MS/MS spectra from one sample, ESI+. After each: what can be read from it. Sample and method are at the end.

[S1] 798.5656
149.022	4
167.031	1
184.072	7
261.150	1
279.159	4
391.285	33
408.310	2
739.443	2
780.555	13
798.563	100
Ion C44H81NO9P+, likely [M+H]+ of C44H80NO9P; structure open. Class: Glycerophospholipids. A better scan would help confirm this. Observed at 316 s.
Peaks: 798.563 C44H81NO9P+ precursor | 780.555 C44H79NO8P+ (loss of H2O) | 408.310 C24H42NO4+ | 391.285 C24H39O4+ | 279.159 C16H23O4+ | 184.072 C5H15NO4P+ | 149.022 C8H5O3+

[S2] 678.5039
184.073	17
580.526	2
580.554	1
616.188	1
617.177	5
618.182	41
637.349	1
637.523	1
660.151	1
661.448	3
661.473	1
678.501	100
Composition C36H73NO8P+; not identified further. Observed at 316 s.

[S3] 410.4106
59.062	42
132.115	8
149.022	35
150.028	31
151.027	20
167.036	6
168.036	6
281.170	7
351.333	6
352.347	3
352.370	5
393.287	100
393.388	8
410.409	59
Composition C25H52N3O+; not identified further. A better scan would help confirm this. Some main peaks are unassigned, so the spectrum may be mixed. Observed at 319 s.

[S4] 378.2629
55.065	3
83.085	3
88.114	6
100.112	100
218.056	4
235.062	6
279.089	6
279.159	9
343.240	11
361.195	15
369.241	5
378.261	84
Ion C22H36NO4+, likely [M+H]+ of C22H35NO4; structure open. Class: Benzene and substituted derivatives. A better scan would help confirm this. Observed at 321 s.
Peaks: 378.261 C22H36NO4+ precursor | 279.159 C16H23O4+ (loss of C6H13N) | 100.112 C6H14N+
Candidates for C22H35NO4 [M+H]+, with the chance of each: CCCCCCCCOC(=O)c1ccccc1C(=O)OCCN(CC)CC (12%) | other (88%)

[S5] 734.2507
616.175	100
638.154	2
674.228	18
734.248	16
Neutral losses: C2H4O2 to 674.228. Tentative formulas, best first: C35H44NO14S+ 0.09. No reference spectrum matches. Observed at 322 s.

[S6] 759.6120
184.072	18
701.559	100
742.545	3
Ion formula probably C44H85N2NaO4P+. A better scan would help confirm this. Observed at 322 s.
Peaks: 701.559 C42H79NaO4P+ (loss of C2H6N2)

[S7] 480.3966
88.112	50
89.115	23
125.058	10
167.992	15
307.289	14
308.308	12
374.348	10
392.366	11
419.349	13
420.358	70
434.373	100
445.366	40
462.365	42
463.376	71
Low-mass fragments fit 88.112 C5H14N+. Formula: undetermined. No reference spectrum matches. Observed at 327 s.

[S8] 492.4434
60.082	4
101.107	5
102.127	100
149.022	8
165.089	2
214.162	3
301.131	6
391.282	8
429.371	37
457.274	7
Ion formula probably C31H58NO3+. A better scan would help confirm this. Observed at 332 s.
Peaks: 429.371 C29H49O2+ (loss of C2H9NO)

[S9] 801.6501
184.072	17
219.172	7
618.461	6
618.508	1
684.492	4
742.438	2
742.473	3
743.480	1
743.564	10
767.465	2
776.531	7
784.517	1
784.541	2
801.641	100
Ion formula probably C45H90N2O7P+. Observed at 333 s.
Peaks: 801.641 C45H90N2O7P+ precursor | 743.564 C41H80N2O7P+ (loss of C4H10) | 184.072 C5H15NO4P+

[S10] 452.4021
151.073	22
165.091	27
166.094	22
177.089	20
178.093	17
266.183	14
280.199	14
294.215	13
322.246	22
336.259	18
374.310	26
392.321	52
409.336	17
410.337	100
Formula: undetermined. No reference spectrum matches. Observed at 335 s.

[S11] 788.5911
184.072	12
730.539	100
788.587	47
Ion formula probably C42H83N3O8P+. Observed at 337 s.
Peaks: 788.587 C42H83N3O8P+ precursor | 730.539 C40H77NO8P+ (loss of C2H6N2)
Candidates for C42H82N3O8P [M+H]+, with the chance of each: CCCCCCCCCCCCCCCC(=O)OCC(COP(=O)([O-])OCC[N+](C)(C)C)OC(=O)CCCCCCCCCCCCC1(CCCC)N=N1 (14%) | CCCCCCCCCCCCCCCCCC(=O)OCC(COP(=O)([O-])OCC[N+](C)(C)C)OC(=O)CCCCCCCCCCC1(CCCC)N=N1 (5%) | CCCCCCCCCCCCCCCCCC(=O)OCC(COP(=O)([O-])OCC[N+](C)(C)C)OC(=O)CCCCC1(CCCCCCCCCC)N=N1 (3%) | other (78%)

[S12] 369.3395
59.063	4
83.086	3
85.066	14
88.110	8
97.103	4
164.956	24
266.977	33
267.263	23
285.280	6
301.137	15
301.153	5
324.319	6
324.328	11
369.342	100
Low-mass fragments fit 83.086 C6H11+. Formula: undetermined. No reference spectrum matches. Observed at 339 s.

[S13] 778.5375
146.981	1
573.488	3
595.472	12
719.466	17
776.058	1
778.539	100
Ion formula probably C42H78NNaO8P+. Observed at 348 s.
Peaks: 778.539 C42H78NNaO8P+ precursor | 719.466 C39H69NaO8P+ (loss of C3H9N) | 146.981 C2H5NaO4P+

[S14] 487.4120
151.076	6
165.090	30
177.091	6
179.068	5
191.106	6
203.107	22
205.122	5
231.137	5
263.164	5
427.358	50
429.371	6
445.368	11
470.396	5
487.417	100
Ion formula probably C32H55O3+. Class: Prenol lipids. Observed at 350 s.
Peaks: 487.417 C32H55O3+ precursor | 445.368 C29H49O3+ (loss of C3H6) | 429.371 C29H49O2+ (loss of C3H6O) | 427.358 C29H47O2+ (loss of C3H8O) | 263.164 C16H23O3+ | 231.137 C15H19O2+ | 205.122 C13H17O2+ | 203.107 C13H15O2+ | 191.106 C12H15O2+ | 177.091 C11H13O2+ | 165.090 C10H13O2+ | 151.076 C9H11O2+
Candidates for C32H54O3 [M+H]+, with the chance of each: C=CCOCc1c(O)c(C)c(C)c2c1CCC(C)(CCCC(C)CCCC(C)CCCC(C)C)O2 (21%) | Cc1c(C)c2c(c(C)c1OCC1CO1)CCC(C)(CCCC(C)CCCC(C)CCCC(C)C)O2 (19%) | Cc1c(C)c2c(c(C)c1O)CC(CC1CO1)C(C)(CCCC(C)CCCC(C)CCCC(C)C)O2 (8%) | Cc1c(C)c2c(c(C)c1O)CC(OC1CC1)C(C)(CCCC(C)CCCC(C)CCCC(C)C)O2 (6%) | other (46%)

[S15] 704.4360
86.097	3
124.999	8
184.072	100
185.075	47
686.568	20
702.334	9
Ion formula probably C39H63NO8P+. Observed at 352 s.
Peaks: 184.072 C5H15NO4P+ | 124.999 C2H6O4P+

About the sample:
Species: Mus musculus
Strain: C57BL/6
Material: plasma
Time: 24 weeks of age
Treatment: high-fat diet plus streptozotocin
Dataset: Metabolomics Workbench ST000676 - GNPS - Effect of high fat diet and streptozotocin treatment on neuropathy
